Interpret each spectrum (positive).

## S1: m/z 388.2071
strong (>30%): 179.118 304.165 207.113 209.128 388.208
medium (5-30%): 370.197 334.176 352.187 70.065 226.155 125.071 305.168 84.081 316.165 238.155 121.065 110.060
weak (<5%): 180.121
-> Likely formula C17H29N3O7 ([M+H]+, ion C17H30N3O7+). Class: Carboxylic acids and derivatives. RT 0.4 min.
Candidates for C17H29N3O7 [M+H]+, with the chance of each: O=C(CNCCCCC1NC(=O)C2CCCN2C1=O)C(O)C(O)C(O)CO (in silico) 0.20; not listed 0.80
Assigned peaks: 70.065: C4H8N+; 84.081: C5H10N+; 110.060: C6H8NO+; 121.065: C8H9O+; 125.071: C6H9N2O+; 179.118: C10H15N2O+; 207.113: C11H15N2O2+; 209.128: C11H17N2O2+; 226.155: C11H20N3O2+; 238.155: C12H20N3O2+; 304.165: C16H22N3O3+ (loss of CH8O4); 316.165: C17H22N3O3+ (loss of H8O4); 334.176: C17H24N3O4+ (loss of 3 H2O); 352.187: C17H26N3O5+ (loss of 2 H2O); 370.197: C17H28N3O6+ (loss of H2O); 388.208: precursor

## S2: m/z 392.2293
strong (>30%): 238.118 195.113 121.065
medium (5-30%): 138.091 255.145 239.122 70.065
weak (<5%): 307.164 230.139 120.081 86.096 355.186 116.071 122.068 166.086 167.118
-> Low-mass fragments fit 138.091 C8H12NO+, 70.065 C4H8N+. RT 0.4 min.

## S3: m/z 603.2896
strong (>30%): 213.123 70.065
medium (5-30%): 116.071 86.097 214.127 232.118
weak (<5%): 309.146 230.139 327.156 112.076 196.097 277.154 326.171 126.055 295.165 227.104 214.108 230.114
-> Low-mass fragments fit 116.071 C5H10NO2+, 86.097 C5H12N+, 70.065 C4H8N+. Commonly read as 70.065 (proline immonium), though other structures fit. Formula candidates: C31H43N2O10+ (score 0.12, explains 94%). RT 1.0 min.

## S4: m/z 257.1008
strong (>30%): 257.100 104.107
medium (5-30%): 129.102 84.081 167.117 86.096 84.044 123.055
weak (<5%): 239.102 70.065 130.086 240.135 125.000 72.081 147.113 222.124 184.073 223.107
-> Tentative composition C11H14N4NaO2+. This ion alone may not settle the call. RT 0.3 min.

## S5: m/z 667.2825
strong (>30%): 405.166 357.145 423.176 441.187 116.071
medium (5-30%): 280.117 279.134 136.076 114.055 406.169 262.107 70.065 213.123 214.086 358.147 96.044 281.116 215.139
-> Low-mass fragments fit 136.076 C8H10NO+, 116.071 C5H10NO2+, 114.055 C5H8NO2+, 96.044 C5H6NO+, 70.065 C4H8N+. Commonly read as 136.076 (tyrosine immonium), though other structures fit. RT 0.6 min.

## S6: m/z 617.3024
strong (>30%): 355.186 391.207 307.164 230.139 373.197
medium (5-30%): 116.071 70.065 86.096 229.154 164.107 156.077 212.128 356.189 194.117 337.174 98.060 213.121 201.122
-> Low-mass fragments fit 164.107 C10H14NO+, 156.077 C6H10N3O2+, 116.071 C5H10NO2+, 86.096 C5H12N+, 70.065 C4H8N+. Commonly read as 86.096 (leucine or isoleucine immonium), 70.065 (proline immonium), though other structures fit. Formula candidates: C27H45N4O12+ (score 0.10, explains 97%). RT 0.6 min.

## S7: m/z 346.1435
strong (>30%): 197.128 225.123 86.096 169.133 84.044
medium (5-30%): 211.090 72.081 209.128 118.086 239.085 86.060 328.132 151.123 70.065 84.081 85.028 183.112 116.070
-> Tentative composition C14H24N3O5S+. RT 0.8 min.
Assigned peaks: 70.065: C4H8N+; 72.081: C4H10N+; 84.044: C4H6NO+; 84.081: C5H10N+; 85.028: C4H5O2+; 86.060: C4H8NO+; 86.096: C5H12N+; 116.070: C5H10NO2+; 118.086: C5H12NO2+; 151.123: C9H15N2+; 169.133: C9H17N2O+; 183.112: C9H15N2O2+; 197.128: C10H17N2O2+; 209.128: C11H17N2O2+; 211.090: C10H15N2OS+; 225.123: C11H17N2O3+; 239.085: C11H15N2O2S+; 328.132: C14H22N3O4S+ (loss of H2O)

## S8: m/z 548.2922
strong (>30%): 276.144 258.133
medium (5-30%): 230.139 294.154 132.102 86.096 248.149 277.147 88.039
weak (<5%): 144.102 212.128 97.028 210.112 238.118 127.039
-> Low-mass fragments fit 88.039 C3H6NO2+, 86.096 C5H12N+. Formula candidates: C22H46NO14+ (score 0.08, explains 95%). RT 0.4 min.

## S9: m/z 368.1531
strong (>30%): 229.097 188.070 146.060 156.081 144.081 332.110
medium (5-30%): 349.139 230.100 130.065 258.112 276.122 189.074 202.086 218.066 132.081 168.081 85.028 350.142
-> Tentative composition C17H23N2O7+. What was isolated is the M+1 isotope of that ion. RT 0.7 min.

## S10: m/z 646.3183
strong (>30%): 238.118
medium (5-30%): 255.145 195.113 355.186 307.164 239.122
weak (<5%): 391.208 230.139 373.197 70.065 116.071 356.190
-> Likely formula C30H43N7O9 ([M+H]+, ion C30H44N7O9+). RT 0.5 min.
Candidates for C30H43N7O9 [M+H]+, with the chance of each: CC(C)C(NC(=O)C(CNC(=O)OC(C)(C)C)N1C(=O)C=CC1=O)C(=O)NC(CCCNC(N)=O)C(=O)Nc1ccc(CO)cc1 0.39; C=C(NC(=O)C(Cc1ccc(O)cc1)NC(=O)C(NC(=O)C(N)CC(=O)O)C(C)CC)C(=O)N1CCCC1C(=O)NC(C)C(N)=O (in silico) 0.03; not listed 0.58
Assigned peaks: 195.113: C10H15N2O2+; 238.118: C11H16N3O3+; 307.164: C16H23N2O4+

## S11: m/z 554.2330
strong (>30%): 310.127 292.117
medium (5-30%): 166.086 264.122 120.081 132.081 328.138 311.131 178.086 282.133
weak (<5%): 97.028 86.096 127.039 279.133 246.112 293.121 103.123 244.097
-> Low-mass fragments fit 132.081 C9H10N+, 120.081 C8H10N+. Commonly read as 120.081 (phenylalanine immonium), though other structures fit. RT 0.5 min.

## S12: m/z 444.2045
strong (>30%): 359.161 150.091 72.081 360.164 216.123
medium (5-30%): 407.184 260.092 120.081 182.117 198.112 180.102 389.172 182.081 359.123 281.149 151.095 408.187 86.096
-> Low-mass fragments fit 150.091 C9H12NO+, 120.081 C8H10N+, 86.096 C5H12N+, 72.081 C4H10N+. Commonly read as 120.081 (phenylalanine immonium), though other structures fit. RT 0.5 min.

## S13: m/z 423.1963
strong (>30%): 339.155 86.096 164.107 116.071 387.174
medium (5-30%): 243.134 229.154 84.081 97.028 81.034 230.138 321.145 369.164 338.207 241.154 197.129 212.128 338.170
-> Likely formula C17H30N2O10 ([M+H]+, ion C17H31N2O10+). Class: Carboxylic acids and derivatives. RT 0.5 min.
Candidates for C17H30N2O10 [M+H]+, with the chance of each: N-Fructosyl isoleucylglutamate, CCC(C)C(NCC1(O)OCC(O)C(O)C1O)C(=O)NC(CCC(=O)O)C(=O)O 0.14; CC(C)CC(NCC(=O)C(O)C(O)C(O)CO)C(=O)NC(CCC(=O)O)C(=O)O (in silico) 0.10; not listed 0.76
Assigned peaks: 81.034: C5H5O+; 84.081: C5H10N+; 86.096: C5H12N+; 97.028: C5H5O2+; 116.071: C5H10NO2+; 164.107: C10H14NO+; 197.129: C10H17N2O2+; 212.128: C11H18NO3+; 229.154: C11H21N2O3+; 230.138: C11H20NO4+; 241.154: C12H21N2O3+; 243.134: C11H19N2O4+; 321.145: C16H21N2O5+; 339.155: C16H23N2O6+ (loss of CH8O4); 387.174: C17H27N2O8+ (loss of 2 H2O)

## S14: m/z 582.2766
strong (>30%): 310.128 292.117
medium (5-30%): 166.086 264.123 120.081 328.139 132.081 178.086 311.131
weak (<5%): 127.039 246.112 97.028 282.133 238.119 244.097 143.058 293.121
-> Formula candidates: C25H44NO14+ (score 0.53, explains 100%). The first would be C25H40O14 as [M+NH4]+. Assuming C25H44NO14+: peaks explained: 328.139 C15H22NO7+, 310.128 C15H20NO6+, 292.117 C15H18NO5+, 264.123 C14H18NO4+, 246.112 C14H16NO3+, 178.086 C10H12NO2+, 166.086 C9H12NO2+, 127.039 C6H7O3+. RT 0.5 min.

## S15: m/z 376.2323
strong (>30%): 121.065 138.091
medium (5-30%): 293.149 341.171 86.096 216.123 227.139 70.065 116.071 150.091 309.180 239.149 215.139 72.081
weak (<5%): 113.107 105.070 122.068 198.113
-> Low-mass fragments fit 150.091 C9H12NO+, 138.091 C8H12NO+, 121.065 C8H9O+, 116.071 C5H10NO2+, 86.096 C5H12N+, 72.081 C4H10N+, 70.065 C4H8N+. Formula candidates: C18H34NO7+ (score 0.23, explains 69%). RT 0.7 min.

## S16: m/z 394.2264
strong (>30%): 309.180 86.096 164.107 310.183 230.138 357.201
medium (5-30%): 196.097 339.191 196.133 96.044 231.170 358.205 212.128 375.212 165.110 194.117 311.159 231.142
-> Low-mass fragments fit 86.096 C5H12N+. Commonly read as 86.096 (leucine or isoleucine immonium), though other structures fit. RT 0.7 min.

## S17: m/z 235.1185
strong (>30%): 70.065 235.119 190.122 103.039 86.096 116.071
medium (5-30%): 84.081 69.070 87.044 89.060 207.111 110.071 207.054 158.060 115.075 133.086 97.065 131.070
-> Tentative composition C11H15N4O2+. RT 0.9 min.
Candidates for C11H14N4O2 [M+H]+, with the chance of each: Cyclo(his-pro), O=C1C(Cc2cnc[nH]2)N=C(O)C2CCCN12 0.22; not listed 0.78
Assigned peaks: 69.070: C5H9+; 70.065: C4H8N+; 84.081: C5H10N+; 86.096: C5H12N+; 87.044: C4H7O2+; 97.065: C6H9O+; 110.071: C5H8N3+; 115.075: C6H11O2+; 116.071: C5H10NO2+; 158.060: C10H8NO+ (loss of CH7N3O); 235.119: precursor

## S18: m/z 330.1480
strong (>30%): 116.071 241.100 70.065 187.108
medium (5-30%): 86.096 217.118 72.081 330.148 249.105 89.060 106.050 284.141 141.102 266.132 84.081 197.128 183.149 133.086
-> Likely formula C14H23N3O4S ([M+H]+, ion C14H24N3O4S+). Class: Carboxylic acids and derivatives. RT 1.0 min.
Assigned peaks: 70.065: C4H8N+; 72.081: C4H10N+; 84.081: C5H10N+; 86.096: C5H12N+; 106.050: C3H8NO3+; 116.071: C5H10NO2+; 141.102: C7H13N2O+; 183.149: C10H19N2O+; 187.108: C8H15N2O3+; 197.128: C10H17N2O2+; 217.118: C9H17N2O4+; 241.100: C11H17N2O2S+ (loss of C3H7NO2); 249.105: C13H17N2OS+ (loss of CH7NO3); 266.132: C13H20N3OS+ (loss of CH2O2 + H2O); 284.141: C13H22N3O2S+ (loss of CH2O2); 330.148: precursor

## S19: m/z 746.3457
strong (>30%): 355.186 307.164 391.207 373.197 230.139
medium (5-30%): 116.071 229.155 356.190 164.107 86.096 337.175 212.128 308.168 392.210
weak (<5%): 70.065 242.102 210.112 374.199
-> Low-mass fragments fit 164.107 C10H14NO+, 116.071 C5H10NO2+, 86.096 C5H12N+. RT 0.7 min.

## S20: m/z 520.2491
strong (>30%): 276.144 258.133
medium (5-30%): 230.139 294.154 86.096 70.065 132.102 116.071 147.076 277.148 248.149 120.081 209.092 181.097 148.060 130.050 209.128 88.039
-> Low-mass fragments fit 147.076 C5H11N2O3+, 132.102 C6H14NO2+, 130.050 C5H8NO3+, 120.081 C8H10N+, 116.071 C5H10NO2+, 88.039 C3H6NO2+, 86.096 C5H12N+, 70.065 C4H8N+. Commonly read as 86.096 (leucine or isoleucine immonium), though other structures fit. Formula candidates: C22H38N3O11+ (score 0.22, explains 96%). RT 0.4 min.

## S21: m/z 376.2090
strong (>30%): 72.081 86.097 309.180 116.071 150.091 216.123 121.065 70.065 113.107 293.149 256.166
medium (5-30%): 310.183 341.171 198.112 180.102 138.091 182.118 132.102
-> Low-mass fragments fit 150.091 C9H12NO+, 138.091 C8H12NO+, 132.102 C6H14NO2+, 121.065 C8H9O+, 116.071 C5H10NO2+, 113.107 C6H13N2+, 86.097 C5H12N+, 72.081 C4H10N+, 70.065 C4H8N+. Commonly read as 86.097 (leucine or isoleucine immonium), 70.065 (proline immonium), though other structures fit. RT 0.9 min.

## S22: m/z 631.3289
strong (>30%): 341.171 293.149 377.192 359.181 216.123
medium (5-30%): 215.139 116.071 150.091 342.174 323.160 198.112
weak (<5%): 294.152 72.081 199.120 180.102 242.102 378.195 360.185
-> Low-mass fragments fit 150.091 C9H12NO+, 116.071 C5H10NO2+. RT 0.5 min.

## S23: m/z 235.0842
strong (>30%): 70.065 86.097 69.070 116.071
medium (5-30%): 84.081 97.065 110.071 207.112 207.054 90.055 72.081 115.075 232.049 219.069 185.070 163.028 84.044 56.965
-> Tentative composition C10H16KN2O2+. This ion alone may not settle the call. RT 1.0 min.
Assigned peaks: 69.070: C5H9+; 70.065: C4H8N+; 72.081: C4H10N+; 84.044: C4H6NO+; 84.081: C5H10N+; 86.097: C5H12N+; 90.055: C3H8NO2+; 97.065: C6H9O+; 115.075: C6H11O2+; 116.071: C5H10NO2+

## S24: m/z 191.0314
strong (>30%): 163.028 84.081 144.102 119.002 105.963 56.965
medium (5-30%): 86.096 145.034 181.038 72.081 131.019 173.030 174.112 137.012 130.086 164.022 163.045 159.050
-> Precursor loses HCN to 164.022. RT 0.3 min.

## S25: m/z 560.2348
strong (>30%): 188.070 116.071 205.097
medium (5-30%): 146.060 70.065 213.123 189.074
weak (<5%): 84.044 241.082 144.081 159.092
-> Low-mass fragments fit 116.071 C5H10NO2+, 70.065 C4H8N+. RT 0.7 min.

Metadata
Organism or sample type: Homo sapiens
Acquired on: Q Exactive
Study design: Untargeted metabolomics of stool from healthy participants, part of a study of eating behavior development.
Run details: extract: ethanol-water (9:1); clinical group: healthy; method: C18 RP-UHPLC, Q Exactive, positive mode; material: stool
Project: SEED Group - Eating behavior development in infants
Keywords: Metabolomics
